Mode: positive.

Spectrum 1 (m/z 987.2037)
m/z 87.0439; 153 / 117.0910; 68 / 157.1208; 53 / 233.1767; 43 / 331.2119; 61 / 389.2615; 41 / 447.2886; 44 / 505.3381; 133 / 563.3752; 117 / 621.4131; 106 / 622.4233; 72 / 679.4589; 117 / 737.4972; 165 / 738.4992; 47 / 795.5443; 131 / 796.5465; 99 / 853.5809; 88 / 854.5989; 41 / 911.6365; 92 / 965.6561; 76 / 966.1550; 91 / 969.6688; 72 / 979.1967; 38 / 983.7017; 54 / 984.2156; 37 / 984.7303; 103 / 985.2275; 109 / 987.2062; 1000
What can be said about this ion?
Low-mass fragments fit 87.0439 C4H7O2+. RT = 602 s

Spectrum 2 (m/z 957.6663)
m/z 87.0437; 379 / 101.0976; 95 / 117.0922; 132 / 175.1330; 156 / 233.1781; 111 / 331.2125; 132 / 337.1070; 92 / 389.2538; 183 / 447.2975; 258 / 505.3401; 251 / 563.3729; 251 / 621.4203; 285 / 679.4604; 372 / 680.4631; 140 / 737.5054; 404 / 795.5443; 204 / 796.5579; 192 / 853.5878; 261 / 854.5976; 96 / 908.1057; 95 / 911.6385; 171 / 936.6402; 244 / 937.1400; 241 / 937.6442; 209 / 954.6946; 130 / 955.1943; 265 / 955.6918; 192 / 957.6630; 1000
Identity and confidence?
Low-mass fragments fit 87.0437 C4H7O2+. RT = 592 s

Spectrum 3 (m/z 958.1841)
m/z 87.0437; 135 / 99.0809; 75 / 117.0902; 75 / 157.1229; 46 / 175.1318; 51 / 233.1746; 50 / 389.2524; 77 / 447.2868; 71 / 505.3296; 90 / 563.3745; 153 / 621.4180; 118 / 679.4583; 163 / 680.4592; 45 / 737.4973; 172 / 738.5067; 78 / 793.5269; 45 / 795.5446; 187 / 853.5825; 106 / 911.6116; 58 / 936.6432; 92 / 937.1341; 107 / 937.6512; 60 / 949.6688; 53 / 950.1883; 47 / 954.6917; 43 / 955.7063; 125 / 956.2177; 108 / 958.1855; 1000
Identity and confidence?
Low-mass fragments fit 157.1229 C9H17O2+, 99.0809 C6H11O+, 87.0437 C4H7O2+. RT = 590 s

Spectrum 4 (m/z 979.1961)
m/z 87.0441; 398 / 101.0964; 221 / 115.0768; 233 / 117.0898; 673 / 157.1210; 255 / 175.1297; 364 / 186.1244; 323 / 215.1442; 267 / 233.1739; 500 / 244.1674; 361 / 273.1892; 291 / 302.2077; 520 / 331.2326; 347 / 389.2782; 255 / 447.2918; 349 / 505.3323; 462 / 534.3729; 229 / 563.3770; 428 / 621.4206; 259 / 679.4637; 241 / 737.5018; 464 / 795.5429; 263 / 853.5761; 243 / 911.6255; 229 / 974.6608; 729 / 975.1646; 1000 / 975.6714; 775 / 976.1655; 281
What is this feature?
Low-mass fragments fit 101.0964 C6H13O+, 87.0441 C4H7O2+. RT = 599 s

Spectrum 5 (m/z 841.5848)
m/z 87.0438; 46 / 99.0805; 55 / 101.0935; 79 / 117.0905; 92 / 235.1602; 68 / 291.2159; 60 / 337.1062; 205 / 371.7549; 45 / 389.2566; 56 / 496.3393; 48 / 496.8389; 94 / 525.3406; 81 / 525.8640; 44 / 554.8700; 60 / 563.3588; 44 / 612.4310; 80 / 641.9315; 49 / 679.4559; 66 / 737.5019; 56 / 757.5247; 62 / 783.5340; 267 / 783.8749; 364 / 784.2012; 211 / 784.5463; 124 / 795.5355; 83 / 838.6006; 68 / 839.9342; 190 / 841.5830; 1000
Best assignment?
Low-mass fragments fit 99.0805 C6H11O+, 87.0438 C4H7O2+. RT = 588 s

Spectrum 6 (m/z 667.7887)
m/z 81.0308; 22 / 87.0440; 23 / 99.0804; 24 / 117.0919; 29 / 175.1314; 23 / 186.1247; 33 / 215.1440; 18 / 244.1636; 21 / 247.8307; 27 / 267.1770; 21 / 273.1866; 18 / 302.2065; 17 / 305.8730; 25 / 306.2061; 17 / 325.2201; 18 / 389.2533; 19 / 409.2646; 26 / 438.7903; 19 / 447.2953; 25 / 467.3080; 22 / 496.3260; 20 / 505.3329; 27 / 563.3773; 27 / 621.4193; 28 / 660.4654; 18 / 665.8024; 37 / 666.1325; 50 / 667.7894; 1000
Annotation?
Reads as inorganic or metal-containing ion. This scan alone may not settle the call. RT = 600 s

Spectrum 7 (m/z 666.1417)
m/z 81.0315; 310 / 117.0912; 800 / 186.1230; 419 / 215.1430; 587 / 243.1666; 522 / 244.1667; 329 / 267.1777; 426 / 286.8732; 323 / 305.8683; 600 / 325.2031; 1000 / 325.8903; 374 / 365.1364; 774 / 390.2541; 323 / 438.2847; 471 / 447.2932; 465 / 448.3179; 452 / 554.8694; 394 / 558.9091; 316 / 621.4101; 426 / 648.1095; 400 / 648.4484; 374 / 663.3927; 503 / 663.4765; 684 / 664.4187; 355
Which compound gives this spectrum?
Reads as inorganic or metal-containing ion. This scan alone may not settle the call. RT = 593 s

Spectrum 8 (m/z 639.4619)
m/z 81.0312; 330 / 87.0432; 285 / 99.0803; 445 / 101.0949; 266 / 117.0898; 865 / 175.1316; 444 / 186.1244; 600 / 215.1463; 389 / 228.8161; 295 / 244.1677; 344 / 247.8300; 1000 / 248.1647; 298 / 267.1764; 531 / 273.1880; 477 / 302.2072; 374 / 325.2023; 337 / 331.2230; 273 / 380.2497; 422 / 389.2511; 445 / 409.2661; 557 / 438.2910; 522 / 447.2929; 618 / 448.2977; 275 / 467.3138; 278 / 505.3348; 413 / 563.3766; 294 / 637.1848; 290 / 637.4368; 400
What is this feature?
Unassigned. RT = 587 s

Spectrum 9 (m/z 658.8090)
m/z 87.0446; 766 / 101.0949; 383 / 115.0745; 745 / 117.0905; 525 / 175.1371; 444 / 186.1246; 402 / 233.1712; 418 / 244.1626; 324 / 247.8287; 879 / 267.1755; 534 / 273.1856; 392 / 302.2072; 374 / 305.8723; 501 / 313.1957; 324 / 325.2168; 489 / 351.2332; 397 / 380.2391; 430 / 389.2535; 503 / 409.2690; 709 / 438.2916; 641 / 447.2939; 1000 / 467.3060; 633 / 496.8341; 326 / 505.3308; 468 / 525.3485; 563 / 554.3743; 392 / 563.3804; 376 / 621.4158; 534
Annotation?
Low-mass fragments fit 87.0446 C4H7O2+. RT = 600 s

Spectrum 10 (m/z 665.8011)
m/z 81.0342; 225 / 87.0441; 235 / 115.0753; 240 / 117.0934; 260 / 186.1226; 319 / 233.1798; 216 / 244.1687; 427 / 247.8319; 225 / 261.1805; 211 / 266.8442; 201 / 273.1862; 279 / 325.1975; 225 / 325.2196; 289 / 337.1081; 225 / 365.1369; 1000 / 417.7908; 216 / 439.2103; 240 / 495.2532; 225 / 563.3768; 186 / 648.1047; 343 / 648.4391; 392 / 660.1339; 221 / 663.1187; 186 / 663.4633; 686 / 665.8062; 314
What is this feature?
Reads as inorganic or metal-containing ion. This scan alone may not settle the call. RT = 592 s

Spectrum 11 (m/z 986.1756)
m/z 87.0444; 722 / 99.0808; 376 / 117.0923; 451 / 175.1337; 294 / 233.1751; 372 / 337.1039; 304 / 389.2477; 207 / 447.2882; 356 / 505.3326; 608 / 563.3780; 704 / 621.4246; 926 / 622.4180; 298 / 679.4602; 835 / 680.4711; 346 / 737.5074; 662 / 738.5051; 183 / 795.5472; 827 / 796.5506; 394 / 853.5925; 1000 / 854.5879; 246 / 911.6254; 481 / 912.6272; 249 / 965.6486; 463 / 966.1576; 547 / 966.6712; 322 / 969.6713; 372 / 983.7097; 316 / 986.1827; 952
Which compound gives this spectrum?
Low-mass fragments fit 99.0808 C6H11O+, 87.0444 C4H7O2+. RT = 604 s

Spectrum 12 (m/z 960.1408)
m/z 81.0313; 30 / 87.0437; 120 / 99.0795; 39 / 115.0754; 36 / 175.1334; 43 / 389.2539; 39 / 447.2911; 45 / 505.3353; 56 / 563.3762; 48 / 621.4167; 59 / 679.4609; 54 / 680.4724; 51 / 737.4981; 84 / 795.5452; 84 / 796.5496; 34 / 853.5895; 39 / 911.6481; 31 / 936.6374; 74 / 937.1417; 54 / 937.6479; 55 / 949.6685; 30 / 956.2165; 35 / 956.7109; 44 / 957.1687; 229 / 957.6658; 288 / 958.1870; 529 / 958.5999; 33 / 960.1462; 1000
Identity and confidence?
Low-mass fragments fit 115.0754 C6H11O2+, 87.0437 C4H7O2+. RT = 592 s

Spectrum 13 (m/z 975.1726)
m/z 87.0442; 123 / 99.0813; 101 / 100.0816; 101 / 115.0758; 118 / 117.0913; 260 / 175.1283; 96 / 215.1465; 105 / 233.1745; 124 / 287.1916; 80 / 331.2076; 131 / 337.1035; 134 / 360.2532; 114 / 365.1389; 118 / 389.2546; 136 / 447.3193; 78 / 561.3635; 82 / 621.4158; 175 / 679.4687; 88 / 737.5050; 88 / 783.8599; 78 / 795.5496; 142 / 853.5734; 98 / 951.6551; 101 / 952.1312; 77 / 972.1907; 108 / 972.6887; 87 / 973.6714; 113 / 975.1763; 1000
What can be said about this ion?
Low-mass fragments fit 117.0913 C6H13O2+, 115.0758 C6H11O2+, 99.0813 C6H11O+, 87.0442 C4H7O2+. RT = 596 s

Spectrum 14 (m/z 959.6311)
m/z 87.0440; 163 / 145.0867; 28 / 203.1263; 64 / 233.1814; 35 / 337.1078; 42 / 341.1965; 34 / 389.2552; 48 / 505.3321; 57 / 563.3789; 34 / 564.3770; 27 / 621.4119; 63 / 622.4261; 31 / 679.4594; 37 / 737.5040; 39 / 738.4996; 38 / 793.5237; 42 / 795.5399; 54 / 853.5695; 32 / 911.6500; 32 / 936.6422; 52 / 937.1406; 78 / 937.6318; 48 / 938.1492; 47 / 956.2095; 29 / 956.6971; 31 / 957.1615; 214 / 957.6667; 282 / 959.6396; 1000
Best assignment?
Low-mass fragments fit 145.0867 C7H13O3+, 87.0440 C4H7O2+. RT = 594 s

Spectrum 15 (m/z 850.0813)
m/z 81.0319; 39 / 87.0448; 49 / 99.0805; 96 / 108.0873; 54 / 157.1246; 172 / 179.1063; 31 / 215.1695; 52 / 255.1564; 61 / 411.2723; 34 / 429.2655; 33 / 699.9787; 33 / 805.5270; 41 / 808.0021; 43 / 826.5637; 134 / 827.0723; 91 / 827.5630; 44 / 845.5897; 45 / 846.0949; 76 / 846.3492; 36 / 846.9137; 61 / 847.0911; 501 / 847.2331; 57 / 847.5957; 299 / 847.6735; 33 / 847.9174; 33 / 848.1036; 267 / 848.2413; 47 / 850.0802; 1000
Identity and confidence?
Low-mass fragments fit 99.0805 C6H11O+, 87.0448 C4H7O2+. RT = 588 s

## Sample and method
Organism: Homo sapiens
MS platform: maXis
Study design: Stool samples from people who do or do not consume fermented foods were analysed by untargeted LC-MS/MS to find metabolites linked to fermented food consumption. Samples come from a 4-week longitudinal cohort.
Sample: material: feces
Title: Danone fermentation study
Keywords: fecal, fermentation, fermented foods
